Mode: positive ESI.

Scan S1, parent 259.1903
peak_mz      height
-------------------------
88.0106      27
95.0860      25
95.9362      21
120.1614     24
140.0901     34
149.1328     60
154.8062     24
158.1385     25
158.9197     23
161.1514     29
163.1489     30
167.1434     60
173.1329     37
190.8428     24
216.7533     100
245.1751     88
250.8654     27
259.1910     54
By mass alone: 167.1434 C11H19O+, 95.0860 C7H11+. Formula: undetermined. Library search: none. RT = 25.1 min

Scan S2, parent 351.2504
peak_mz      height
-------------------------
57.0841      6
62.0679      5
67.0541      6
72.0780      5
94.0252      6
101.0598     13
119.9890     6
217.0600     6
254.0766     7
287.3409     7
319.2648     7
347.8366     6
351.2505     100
The ion is C19H36NaO4+. This ion alone may not settle the call. RT = 25.7 min

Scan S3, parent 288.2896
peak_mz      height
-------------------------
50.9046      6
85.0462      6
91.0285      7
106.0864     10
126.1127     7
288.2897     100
The ion is C17H38NO2+. RT = 26.4 min

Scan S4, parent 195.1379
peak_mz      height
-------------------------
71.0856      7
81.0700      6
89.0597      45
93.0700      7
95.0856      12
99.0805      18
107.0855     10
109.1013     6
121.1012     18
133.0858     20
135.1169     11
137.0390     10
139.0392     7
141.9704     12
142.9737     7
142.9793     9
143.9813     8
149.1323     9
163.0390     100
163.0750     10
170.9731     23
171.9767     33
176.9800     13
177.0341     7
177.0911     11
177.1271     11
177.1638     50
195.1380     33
C12H19O2+; most likely C12H18O2 as [M+H]+. No structure assigned. Much of the strong signal is not assigned to this ion. RT = 35.7 min

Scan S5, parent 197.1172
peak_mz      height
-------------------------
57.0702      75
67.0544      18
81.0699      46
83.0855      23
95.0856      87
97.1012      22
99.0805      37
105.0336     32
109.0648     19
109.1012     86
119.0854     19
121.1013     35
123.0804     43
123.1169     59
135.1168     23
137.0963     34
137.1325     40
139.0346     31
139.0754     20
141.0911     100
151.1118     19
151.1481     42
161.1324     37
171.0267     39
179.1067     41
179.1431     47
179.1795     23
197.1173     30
C11H17O3+; most likely C11H16O3 as [M+H]+. No structure assigned. Confidence 0.82. RT = 37.6 min.
Assigned peaks: 57.0702 C4H9+; 67.0544 C5H7+; 81.0699 C6H9+; 83.0855 C6H11+; 95.0856 C7H11+; 97.1012 C7H13+; 99.0805 C6H11O+; 105.0336 C7H5O+; 109.0648 C7H9O+; 109.1012 C8H13+; 119.0854 C9H11+; 121.1013 C9H13+; 123.0804 C8H11O+; 123.1169 C9H15+; 135.1168 C10H15+; 137.0963 C9H13O+; 139.0754 C8H11O2+; 141.0911 C8H13O2+; 151.1118 C10H15O+; 179.1067 C11H15O2+; 197.1173 C11H17O3+ precursor

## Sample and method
Source given for the study: environmental samples
Sample metadata: method: laboratory 24; material: algae extract 15% in marine DOM; extract: PPL solid-phase extraction
Study: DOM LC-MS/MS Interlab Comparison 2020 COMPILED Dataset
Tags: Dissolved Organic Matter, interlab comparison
